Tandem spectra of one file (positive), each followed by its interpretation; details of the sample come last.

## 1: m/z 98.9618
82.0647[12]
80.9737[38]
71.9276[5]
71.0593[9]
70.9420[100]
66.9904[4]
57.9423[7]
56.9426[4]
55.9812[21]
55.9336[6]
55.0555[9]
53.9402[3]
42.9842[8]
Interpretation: Reads as inorganic or metal-containing ion. (p = 0.80).

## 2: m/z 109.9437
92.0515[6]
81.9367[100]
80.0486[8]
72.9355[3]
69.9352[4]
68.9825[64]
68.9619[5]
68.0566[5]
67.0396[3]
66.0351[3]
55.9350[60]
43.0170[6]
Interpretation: Reads as inorganic or metal-containing ion. (p = 0.80).

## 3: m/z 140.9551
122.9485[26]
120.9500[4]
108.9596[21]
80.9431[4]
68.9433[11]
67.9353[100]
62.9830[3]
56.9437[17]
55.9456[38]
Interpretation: Reads as inorganic or metal-containing ion. (p = 0.80).

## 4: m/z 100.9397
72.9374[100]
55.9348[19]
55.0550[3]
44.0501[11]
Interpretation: Reads as inorganic or metal-containing ion. (p = 0.80).

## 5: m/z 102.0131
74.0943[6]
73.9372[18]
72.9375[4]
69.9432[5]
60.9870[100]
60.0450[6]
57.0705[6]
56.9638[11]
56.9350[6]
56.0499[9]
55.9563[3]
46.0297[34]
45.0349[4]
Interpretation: Reads as inorganic or metal-containing ion. A better scan would help confirm this. (p = 0.77).

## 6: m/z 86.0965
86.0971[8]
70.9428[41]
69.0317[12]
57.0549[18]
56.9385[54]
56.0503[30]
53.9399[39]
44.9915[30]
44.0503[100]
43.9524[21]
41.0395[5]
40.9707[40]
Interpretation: Precursor loses C3H6 to 44.0503. Ion C5H12N+, likely [M+H]+ of C5H11N; structure open. Some main peaks are unassigned, so the spectrum may be mixed.

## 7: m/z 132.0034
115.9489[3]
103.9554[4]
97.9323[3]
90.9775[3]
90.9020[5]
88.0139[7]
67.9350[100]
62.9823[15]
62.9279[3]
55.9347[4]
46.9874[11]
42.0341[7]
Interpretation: Reads as inorganic or metal-containing ion. (p = 0.80).

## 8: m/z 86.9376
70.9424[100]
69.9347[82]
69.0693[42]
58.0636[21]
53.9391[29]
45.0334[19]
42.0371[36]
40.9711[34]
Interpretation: No formula scored well. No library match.

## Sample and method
Source: Homo sapiens
Mass spectrometer: 6545 Q-TOF LC/MS
Project: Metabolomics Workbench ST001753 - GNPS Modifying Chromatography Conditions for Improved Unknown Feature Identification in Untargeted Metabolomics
Keywords: GNPS
